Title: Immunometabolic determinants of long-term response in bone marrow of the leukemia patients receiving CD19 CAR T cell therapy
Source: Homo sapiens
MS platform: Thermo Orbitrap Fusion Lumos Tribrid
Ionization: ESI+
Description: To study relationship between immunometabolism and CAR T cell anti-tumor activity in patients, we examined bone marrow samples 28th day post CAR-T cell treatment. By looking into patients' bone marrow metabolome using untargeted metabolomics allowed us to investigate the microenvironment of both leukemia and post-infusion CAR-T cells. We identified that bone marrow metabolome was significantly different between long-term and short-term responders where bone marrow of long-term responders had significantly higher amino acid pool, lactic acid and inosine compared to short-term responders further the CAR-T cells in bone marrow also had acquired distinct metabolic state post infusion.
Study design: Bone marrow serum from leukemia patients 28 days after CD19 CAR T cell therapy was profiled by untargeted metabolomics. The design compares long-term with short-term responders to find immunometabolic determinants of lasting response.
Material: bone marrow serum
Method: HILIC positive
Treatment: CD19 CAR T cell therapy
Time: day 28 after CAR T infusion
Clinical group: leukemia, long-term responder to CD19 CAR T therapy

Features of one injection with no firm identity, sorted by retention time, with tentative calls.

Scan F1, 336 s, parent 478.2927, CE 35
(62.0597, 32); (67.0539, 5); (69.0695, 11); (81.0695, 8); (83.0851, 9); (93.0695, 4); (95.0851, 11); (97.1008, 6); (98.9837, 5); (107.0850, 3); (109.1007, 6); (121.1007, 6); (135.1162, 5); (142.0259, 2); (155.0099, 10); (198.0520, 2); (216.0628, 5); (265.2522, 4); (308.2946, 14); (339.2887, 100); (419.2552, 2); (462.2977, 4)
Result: Ion formula probably C23H45NO7P+. (p = 0.68).
Fragment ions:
  62.0597 C2H8NO+
  67.0539 C5H7+
  69.0695 C5H9+
  81.0695 C6H9+
  83.0851 C6H11+
  95.0851 C7H11+
  97.1008 C7H13+
  98.9837 H4O4P+
  109.1007 C8H13+
  121.1007 C9H13+
  135.1162 C10H15+
  155.0099 C3H8O5P+
  216.0628 C5H15NO6P+
  265.2522 C18H33O+
  308.2946 C20H38NO+
  339.2887 C21H39O3+

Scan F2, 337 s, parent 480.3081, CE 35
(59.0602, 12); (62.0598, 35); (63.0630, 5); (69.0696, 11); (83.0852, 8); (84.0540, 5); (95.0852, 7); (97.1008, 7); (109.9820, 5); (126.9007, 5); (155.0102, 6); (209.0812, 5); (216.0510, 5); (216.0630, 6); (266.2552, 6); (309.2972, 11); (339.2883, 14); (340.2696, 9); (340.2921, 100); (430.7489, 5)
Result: The ion is C23H47NO7P+. This scan alone may not settle the call.

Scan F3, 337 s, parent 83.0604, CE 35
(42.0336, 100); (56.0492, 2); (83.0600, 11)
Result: The ion is C4H7N2+. (p = 0.99).
Fragment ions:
  42.0336 C2H4N+
  83.0600 C4H7N2+ precursor

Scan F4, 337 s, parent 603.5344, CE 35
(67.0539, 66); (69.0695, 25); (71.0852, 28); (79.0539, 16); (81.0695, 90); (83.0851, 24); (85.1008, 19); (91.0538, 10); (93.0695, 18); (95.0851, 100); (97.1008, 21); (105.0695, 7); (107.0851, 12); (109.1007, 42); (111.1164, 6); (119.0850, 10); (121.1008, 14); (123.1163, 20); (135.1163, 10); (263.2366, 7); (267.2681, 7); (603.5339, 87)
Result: C39H71O4+; most likely C39H72O5 as [M+H-H2O]+. No structure assigned. (p = 0.78).
Fragment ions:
  67.0539 C5H7+
  69.0695 C5H9+
  71.0852 C5H11+
  79.0539 C6H7+
  81.0695 C6H9+
  83.0851 C6H11+
  85.1008 C6H13+
  91.0538 C7H7+
  93.0695 C7H9+
  95.0851 C7H11+
  97.1008 C7H13+
  105.0695 C8H9+
  107.0851 C8H11+
  109.1007 C8H13+
  111.1164 C8H15+
  119.0850 C9H11+
  121.1008 C9H13+
  123.1163 C9H15+
  135.1163 C10H15+
  263.2366 C18H31O+
  267.2681 C18H35O+
  603.5339 C39H71O4+ precursor

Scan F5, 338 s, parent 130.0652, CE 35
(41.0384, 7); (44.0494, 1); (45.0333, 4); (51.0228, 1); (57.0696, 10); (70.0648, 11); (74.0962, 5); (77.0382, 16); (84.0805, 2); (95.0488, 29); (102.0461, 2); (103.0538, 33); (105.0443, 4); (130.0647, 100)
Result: The ion is C9H8N+. Possibly formed in the source.

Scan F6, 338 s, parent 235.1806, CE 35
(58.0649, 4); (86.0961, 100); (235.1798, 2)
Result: C14H23N2O+; most likely C14H22N2O as [M+H]+. No structure assigned. (p = 0.99).
Fragment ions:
  58.0649 C3H8N+
  86.0961 C5H12N+
  235.1798 C14H23N2O+ precursor

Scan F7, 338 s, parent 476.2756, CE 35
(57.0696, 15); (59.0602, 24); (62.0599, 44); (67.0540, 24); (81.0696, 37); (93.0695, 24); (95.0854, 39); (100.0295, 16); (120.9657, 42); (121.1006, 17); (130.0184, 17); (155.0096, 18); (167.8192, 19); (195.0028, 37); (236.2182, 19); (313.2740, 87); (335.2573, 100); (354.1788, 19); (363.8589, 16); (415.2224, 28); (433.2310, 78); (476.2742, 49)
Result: A weak lead: LPE 16:0, C21H44NO7P, [M+Na]+. (p = 0.63).
Fragment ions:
  57.0696 C4H9+
  62.0599 C2H8NO+
  67.0540 C5H7+
  81.0696 C6H9+
  93.0695 C7H9+
  95.0854 C7H11+
  121.1006 C9H13+
  195.0028 C3H9NaO6P+
  433.2310 C19H39NaO7P+
  476.2742 C21H44NNaO7P+ precursor

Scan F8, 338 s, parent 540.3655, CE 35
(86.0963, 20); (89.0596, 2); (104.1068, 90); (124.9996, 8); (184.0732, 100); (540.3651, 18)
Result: C26H55NO8P+; most likely C26H54NO8P as [M+H]+. No structure assigned. Class: Glycerophospholipids. (p = 0.94).
Fragment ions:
  86.0963 C5H12N+
  104.1068 C5H14NO+
  124.9996 C2H6O4P+
  184.0732 C5H15NO4P+
  540.3651 C26H55NO8P+ precursor

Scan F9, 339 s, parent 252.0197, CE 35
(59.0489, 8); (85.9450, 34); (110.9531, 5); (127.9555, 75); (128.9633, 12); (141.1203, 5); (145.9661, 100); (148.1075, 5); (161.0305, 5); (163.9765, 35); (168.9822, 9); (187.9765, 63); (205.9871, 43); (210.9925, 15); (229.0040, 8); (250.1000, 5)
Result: Likely inorganic or metal-containing ion. (p = 0.80)

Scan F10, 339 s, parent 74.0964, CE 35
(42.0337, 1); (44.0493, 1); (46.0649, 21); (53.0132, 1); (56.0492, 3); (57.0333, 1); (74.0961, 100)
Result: The ion is C4H12N+. (p = 1.00).
Fragment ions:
  44.0493 C2H6N+
  46.0649 C2H8N+
  74.0961 C4H12N+ precursor

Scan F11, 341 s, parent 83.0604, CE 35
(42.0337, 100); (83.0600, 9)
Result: The ion is C4H7N2+. (p = 0.99).
Fragment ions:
  42.0337 C2H4N+
  83.0600 C4H7N2+ precursor

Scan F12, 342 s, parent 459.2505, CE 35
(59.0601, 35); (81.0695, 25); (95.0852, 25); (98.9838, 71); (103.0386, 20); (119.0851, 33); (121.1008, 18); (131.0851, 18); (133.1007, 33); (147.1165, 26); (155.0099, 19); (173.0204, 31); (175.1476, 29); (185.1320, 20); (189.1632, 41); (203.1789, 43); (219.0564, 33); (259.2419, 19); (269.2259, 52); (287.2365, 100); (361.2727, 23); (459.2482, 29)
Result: A weak lead: LPA 20:4, C23H39O7P, [M+H]+. (p = 0.63).
Fragment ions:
  81.0695 C6H9+
  95.0852 C7H11+
  98.9838 H4O4P+
  103.0386 C4H7O3+
  119.0851 C9H11+
  121.1008 C9H13+
  131.0851 C10H11+
  133.1007 C10H13+
  147.1165 C11H15+
  155.0099 C3H8O5P+
  173.0204 C3H10O6P+
  175.1476 C13H19+
  185.1320 C14H17+
  189.1632 C14H21+
  203.1789 C15H23+
  259.2419 C19H31+
  269.2259 C20H29+
  287.2365 C20H31O+
  361.2727 C23H37O3+
  459.2482 C23H40O7P+ precursor

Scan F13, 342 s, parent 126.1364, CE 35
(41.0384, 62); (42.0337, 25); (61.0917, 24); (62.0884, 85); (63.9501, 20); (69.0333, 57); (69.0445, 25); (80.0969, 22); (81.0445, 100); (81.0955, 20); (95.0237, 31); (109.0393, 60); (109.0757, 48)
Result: No formula scored well. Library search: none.

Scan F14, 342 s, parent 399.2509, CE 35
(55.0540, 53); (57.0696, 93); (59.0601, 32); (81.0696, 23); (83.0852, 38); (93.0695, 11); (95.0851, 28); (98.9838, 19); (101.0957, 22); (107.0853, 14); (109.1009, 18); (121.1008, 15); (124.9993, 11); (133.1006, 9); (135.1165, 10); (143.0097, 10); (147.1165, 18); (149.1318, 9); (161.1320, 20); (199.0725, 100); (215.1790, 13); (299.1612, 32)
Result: [M+H]+ of C18H39O7P; probably Tri(butoxyethyl)phosphate, CCCCOCCOP(=O)(OCCOCCCC)OCCOCCCC or a near isomer. (p = 0.90).
Ranked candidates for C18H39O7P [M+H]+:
  Tri(butoxyethyl)phosphate, CCCCOCCOP(=O)(OCCOCCCC)OCCOCCCC: 0.33
  tris[2-(2-methylpropoxy)ethyl] phosphate, CC(C)COCCOP(=O)(OCCOCC(C)C)OCCOCC(C)C: 0.03
  tris(2-butan-2-yloxyethyl) phosphate, CCC(C)OCCOP(=O)(OCCOC(C)CC)OCCOC(C)CC: 0.03
  something else: 0.61
Fragment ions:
  55.0540 C4H7+
  57.0696 C4H9+
  81.0696 C6H9+
  83.0852 C6H11+
  93.0695 C7H9+
  95.0851 C7H11+
  98.9838 H4O4P+
  101.0957 C6H13O+
  107.0853 C8H11+
  109.1009 C8H13+
  121.1008 C9H13+
  124.9993 C2H6O4P+
  133.1006 C10H13+
  135.1165 C10H15+
  143.0097 C2H8O5P+
  147.1165 C11H15+
  149.1318 C11H17+
  161.1320 C12H17+
  199.0725 C6H16O5P+
  215.1790 C16H23+
  299.1612 C12H28O6P+

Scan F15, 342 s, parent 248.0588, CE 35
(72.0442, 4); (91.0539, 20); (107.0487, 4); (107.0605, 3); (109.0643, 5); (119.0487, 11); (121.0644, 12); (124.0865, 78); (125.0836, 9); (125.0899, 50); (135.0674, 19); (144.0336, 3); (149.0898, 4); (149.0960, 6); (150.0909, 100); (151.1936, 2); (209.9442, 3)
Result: Tentatively Phenylephrine 3-O-sulfate, CNCC(O)c1cccc(OS(=O)(=O)O)c1 or a related isomer (C9H13NO5S, [M+H]+). (p = 0.69).
Ranked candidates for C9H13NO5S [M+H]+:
  Phenylephrine 3-O-sulfate, CNCC(O)c1cccc(OS(=O)(=O)O)c1: 0.18
  CNCC(OS(=O)(=O)O)c1cccc(O)c1: 0.03
  something else: 0.79
Fragment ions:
  72.0442 C3H6NO+
  91.0539 C7H7+
  107.0487 C7H7O+
  109.0643 C7H9O+
  119.0487 C8H7O+
  121.0644 C8H9O+
  135.0674 C8H9NO+•
  150.0909 C9H12NO+

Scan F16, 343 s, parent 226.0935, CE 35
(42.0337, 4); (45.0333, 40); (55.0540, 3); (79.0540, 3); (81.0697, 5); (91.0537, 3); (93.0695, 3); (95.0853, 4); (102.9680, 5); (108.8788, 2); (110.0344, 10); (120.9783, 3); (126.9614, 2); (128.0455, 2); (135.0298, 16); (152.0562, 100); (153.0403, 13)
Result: Tentatively Acyclovir, Nc1nc(O)c2ncn(COCCO)c2n1 or a related isomer (C8H11N5O3, [M+H]+). (p = 0.65).
Ranked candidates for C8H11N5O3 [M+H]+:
  Acyclovir, Nc1nc(O)c2ncn(COCCO)c2n1: 0.32
  2-amino-7-(2-hydroxyethoxymethyl)-1H-purin-6-one, Nc1nc2ncn(COCCO)c2c(=O)[nH]1: 0.05
  Nc1nc2nn(COCCO)cc2c(=O)[nH]1: 0.05
  6-amino-7-(2-hydroxyethoxymethyl)-1H-purin-2-one, Nc1[nH]c(=O)nc2ncn(COCCO)c12: 0.05
  2-amino-9-[2-(hydroxymethoxy)ethyl]-1H-purin-6-one, Nc1nc2c(ncn2CCOCO)c(=O)[nH]1: 0.04
  something else: 0.49
Fragment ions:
  42.0337 C2H4N+
  45.0333 C2H5O+
  110.0344 C4H4N3O+
  135.0298 C5H3N4O+
  152.0562 C5H6N5O+
  153.0403 C5H5N4O2+

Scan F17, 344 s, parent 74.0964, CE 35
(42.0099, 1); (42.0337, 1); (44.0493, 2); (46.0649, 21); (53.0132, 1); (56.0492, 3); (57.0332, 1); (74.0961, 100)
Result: The ion is C4H12N+. (p = 1.00).
Fragment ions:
  44.0493 C2H6N+
  46.0649 C2H8N+
  74.0961 C4H12N+ precursor

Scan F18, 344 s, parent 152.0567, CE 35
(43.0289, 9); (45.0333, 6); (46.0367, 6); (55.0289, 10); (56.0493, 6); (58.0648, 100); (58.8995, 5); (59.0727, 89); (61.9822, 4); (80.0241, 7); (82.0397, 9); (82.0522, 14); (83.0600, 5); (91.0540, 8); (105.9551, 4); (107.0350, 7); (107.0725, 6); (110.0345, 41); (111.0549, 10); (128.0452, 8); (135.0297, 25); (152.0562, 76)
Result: Precursor loses NH3 to 135.0297. By mass alone: 135.0297 C5H3N4O+, 111.0549 C5H7N2O+, 110.0345 C4H4N3O+, 107.0350 C4H3N4+, 82.0397 C3H4N3+, 80.0241 C3H2N3+, 58.0648 C3H8N+, 56.0493 C3H6N+, 55.0289 C2H3N2+, 45.0333 C2H5O+. No formula scored well. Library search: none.

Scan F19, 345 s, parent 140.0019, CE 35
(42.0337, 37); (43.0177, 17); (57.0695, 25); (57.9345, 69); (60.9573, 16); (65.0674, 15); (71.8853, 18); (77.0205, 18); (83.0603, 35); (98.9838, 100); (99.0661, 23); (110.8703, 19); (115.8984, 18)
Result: Likely inorganic or metal-containing ion. This scan alone may not settle the call. (p = 0.78)

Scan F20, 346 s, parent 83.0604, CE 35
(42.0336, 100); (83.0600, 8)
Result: The ion is C4H7N2+. (p = 0.99).
Fragment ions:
  42.0336 C2H4N+
  83.0600 C4H7N2+ precursor

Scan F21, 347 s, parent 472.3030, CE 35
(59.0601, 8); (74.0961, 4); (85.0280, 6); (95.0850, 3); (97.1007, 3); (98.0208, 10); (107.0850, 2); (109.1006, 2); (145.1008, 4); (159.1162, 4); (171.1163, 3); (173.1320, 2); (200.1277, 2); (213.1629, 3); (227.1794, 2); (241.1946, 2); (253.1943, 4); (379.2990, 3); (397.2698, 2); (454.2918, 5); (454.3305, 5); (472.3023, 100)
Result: [M+Na]+ of C26H43NO5; probably Glycoursodeoxycholic acid, CC(CCC(=O)NCC(=O)O)C1CCC2C3C(O)CC4CC(O)CCC4(C)C3CCC12C or a near isomer. Class: Steroids and steroid derivatives. This ion alone may not settle the call. (p = 0.81).
Fragment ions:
  74.0961 C4H12N+
  85.0280 C4H5O2+
  95.0850 C7H11+
  97.1007 C7H13+
  98.0208 C2H5NNaO2+
  107.0850 C8H11+
  109.1006 C8H13+
  145.1008 C11H13+
  159.1162 C12H15+
  171.1163 C13H15+
  173.1320 C13H17+
  200.1277 C10H18NO3+
  213.1629 C16H21+
  227.1794 C17H23+
  241.1946 C18H25+
  253.1943 C19H25+
  397.2698 C24H38NaO3+
  454.2918 C26H41NNaO4+
  472.3023 C26H43NNaO5+ precursor

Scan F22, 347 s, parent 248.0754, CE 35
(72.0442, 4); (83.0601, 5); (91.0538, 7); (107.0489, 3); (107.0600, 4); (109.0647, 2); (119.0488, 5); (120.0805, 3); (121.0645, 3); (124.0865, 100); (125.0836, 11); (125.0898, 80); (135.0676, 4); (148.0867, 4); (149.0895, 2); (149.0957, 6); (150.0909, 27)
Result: Tentatively Acyclovir, Nc1nc(O)c2ncn(COCCO)c2n1 (C8H11N5O3, [M+Na]+). (p = 0.66) The spectrum may be mixed.
Ranked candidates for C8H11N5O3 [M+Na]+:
  Acyclovir, Nc1nc(O)c2ncn(COCCO)c2n1: 0.66
  something else: 0.34
Fragment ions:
  83.0601 C4H7N2+
  124.0865 C6H10N3+
